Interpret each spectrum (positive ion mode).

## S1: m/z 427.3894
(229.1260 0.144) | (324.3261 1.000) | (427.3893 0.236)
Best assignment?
Ion C25H51N2O3+, likely [M+H]+ of C25H50N2O3; structure open. A better scan would help confirm this. Energy setting: 30.
Possible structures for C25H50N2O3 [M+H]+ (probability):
  carboxymethyl-dimethyl-[3-(octadecanoylamino)propyl]azanium, CCCCCCCCCCCCCCCCCC(=O)NCCC[N+](C)(C)CC(=O)[O-] (29%)
  CC(C)CCCCCCCCCCCCCCC(=O)NCCC[N+](C)(C)CC(=O)[O-] (3%)
  something else (68%)
Peak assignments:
  m/z 324.3261 C21H42NO+
  m/z 427.3893 precursor

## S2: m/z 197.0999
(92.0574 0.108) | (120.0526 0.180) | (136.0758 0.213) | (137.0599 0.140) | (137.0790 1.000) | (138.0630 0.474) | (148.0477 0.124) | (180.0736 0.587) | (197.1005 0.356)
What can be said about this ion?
Composition C10H14NO3+; not identified further. The selected precursor is its M+1 isotope peak. Energy setting: 30.

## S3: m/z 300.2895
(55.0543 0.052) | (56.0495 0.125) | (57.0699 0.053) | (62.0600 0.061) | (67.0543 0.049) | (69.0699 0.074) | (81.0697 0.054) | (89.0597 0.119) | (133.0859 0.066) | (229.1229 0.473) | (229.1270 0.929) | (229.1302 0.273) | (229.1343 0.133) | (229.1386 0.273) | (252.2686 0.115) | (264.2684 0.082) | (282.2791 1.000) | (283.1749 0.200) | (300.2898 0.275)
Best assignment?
Ion C18H38NO2+, likely [M+H]+ of C18H37NO2; structure open. Much of the strong signal is not assigned to this ion. Energy setting: 30.

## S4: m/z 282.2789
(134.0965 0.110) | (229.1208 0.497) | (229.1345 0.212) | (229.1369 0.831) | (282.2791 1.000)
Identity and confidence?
Ion formula probably C18H36NO+. Energy setting: 30.

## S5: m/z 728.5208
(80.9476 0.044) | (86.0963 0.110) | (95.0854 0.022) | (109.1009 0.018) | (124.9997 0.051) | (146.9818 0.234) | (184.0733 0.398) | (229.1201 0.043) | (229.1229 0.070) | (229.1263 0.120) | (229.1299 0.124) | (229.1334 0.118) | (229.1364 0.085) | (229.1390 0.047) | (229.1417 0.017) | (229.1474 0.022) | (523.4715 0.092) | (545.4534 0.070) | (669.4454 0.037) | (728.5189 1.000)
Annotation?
Ion formula probably C38H76NNaO8P+. Likely class: Glycerophospholipids. Energy setting: 30.
Peak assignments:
  m/z 86.0963 C5H12N+
  m/z 95.0854 C7H11+
  m/z 109.1009 C8H13+
  m/z 146.9818 C2H5NaO4P+
  m/z 523.4715 C33H63O4+
  m/z 545.4534 C33H62NaO4+
  m/z 669.4454 C35H67NaO8P+ (C3H9N lost)
  m/z 728.5189 precursor

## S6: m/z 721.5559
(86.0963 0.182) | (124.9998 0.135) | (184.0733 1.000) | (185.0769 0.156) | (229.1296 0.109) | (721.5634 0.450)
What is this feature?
Composition C39H79NO8P+; not identified further. Likely class: Glycerophospholipids. The selected precursor is its M+1 isotope peak. Energy setting: 30.

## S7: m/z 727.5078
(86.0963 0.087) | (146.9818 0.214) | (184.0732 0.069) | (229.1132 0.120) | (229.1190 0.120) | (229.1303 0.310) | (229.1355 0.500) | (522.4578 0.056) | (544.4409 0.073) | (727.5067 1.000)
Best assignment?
Likely the lipid PC 30:1 (C38H74NO8P, [M+Na]+). The selected precursor is its M+1 isotope peak. Energy setting: 30.

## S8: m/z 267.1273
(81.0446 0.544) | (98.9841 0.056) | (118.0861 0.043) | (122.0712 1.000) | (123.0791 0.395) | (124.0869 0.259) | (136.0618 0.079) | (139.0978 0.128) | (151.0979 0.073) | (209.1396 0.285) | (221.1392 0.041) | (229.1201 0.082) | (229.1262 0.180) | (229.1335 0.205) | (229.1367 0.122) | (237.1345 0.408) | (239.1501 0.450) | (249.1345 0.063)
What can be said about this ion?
Small ions: 151.0979 C7H11N4+, 139.0978 C6H11N4+, 124.0869 C6H10N3+, 122.0712 C6H8N3+, 81.0446 C4H5N2+. Formula: undetermined. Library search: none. Energy setting: 30.

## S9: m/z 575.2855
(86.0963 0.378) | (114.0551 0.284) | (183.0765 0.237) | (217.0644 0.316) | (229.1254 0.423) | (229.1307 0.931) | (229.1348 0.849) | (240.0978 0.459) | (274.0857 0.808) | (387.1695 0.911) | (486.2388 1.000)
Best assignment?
Small ions: 114.0551 C5H8NO2+, 86.0963 C5H12N+. Formula: undetermined. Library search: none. Energy setting: 30.

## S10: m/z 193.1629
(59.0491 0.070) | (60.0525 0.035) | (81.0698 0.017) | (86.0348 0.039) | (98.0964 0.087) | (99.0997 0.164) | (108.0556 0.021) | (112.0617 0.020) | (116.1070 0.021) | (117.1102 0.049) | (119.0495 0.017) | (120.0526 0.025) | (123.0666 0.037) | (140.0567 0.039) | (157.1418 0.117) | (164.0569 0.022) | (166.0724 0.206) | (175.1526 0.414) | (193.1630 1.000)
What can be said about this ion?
Composition C9H22NO3+; not identified further. The selected precursor is its M+1 isotope peak. Energy setting: 30.

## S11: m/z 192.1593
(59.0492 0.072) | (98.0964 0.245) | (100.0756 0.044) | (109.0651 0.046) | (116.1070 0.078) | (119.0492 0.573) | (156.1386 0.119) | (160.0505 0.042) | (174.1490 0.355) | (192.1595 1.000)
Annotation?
[M+H]+ of C9H21NO3, probably Triisopropanolamine, CC(O)CN(CC(C)O)CC(C)O. Likely class: Organonitrogen compounds. Energy setting: 30.
Possible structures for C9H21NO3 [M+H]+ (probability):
  Triisopropanolamine, CC(O)CN(CC(C)O)CC(C)O (70%)
  something else (30%)
Peak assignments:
  m/z 59.0492 C3H7O+
  m/z 98.0964 C6H12N+ (C3H10O3 lost)
  m/z 100.0756 C5H10NO+ (C4H12O2 lost)
  m/z 116.1070 C6H14NO+ (C3H8O2 lost)
  m/z 156.1386 C9H18NO+ (2 H2O lost)
  m/z 174.1490 C9H20NO2+ (H2O lost)
  m/z 192.1595 precursor

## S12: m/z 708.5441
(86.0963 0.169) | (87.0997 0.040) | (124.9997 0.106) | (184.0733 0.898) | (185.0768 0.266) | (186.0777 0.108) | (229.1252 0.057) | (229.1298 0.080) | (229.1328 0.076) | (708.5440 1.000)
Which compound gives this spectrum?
Likely the lipid PC 30:0 (C38H76NO8P, [M+H]+). The selected precursor is its M+2 isotope peak. Energy setting: 30.

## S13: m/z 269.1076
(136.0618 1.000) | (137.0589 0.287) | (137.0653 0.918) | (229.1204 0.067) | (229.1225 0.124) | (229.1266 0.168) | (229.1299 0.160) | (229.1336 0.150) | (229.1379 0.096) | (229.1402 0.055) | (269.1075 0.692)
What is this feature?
Ion formula probably C10H14N5O4+. The selected precursor is its M+1 isotope peak. Energy setting: 30.

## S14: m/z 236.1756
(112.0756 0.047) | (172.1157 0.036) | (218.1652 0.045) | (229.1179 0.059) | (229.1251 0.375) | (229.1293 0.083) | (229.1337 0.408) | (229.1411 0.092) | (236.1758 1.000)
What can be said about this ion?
Neutral losses: H2O to 218.1652. Small ions: 112.0756 C6H10NO+. Formula: undetermined. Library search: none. Energy setting: 30.

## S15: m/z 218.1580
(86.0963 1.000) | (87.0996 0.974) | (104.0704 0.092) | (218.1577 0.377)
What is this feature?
Ion C10H21N2O3+, likely [M+H]+ of C10H20N2O3; structure open. Likely class: Carboxylic acids and derivatives. The selected precursor is its M+1 isotope peak. Energy setting: 30.

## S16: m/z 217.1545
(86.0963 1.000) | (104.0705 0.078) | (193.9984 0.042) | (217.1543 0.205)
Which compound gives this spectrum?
Ion C10H21N2O3+, likely [M+H]+ of C10H20N2O3; structure open. Likely class: Carboxylic acids and derivatives. Energy setting: 30.
Possible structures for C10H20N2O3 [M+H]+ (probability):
  ethyl 2-[[(2S)-2-amino-4-methylpentanoyl]amino]acetate, CCOC(=O)CNC(=O)C(N)CC(C)C (8%)
  CC(C)CNCC(=O)NCCCC(=O)O (in silico) (3%)
  something else (89%)
Peak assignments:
  m/z 86.0963 C5H12N+
  m/z 104.0705 C4H10NO2+
  m/z 217.1543 precursor
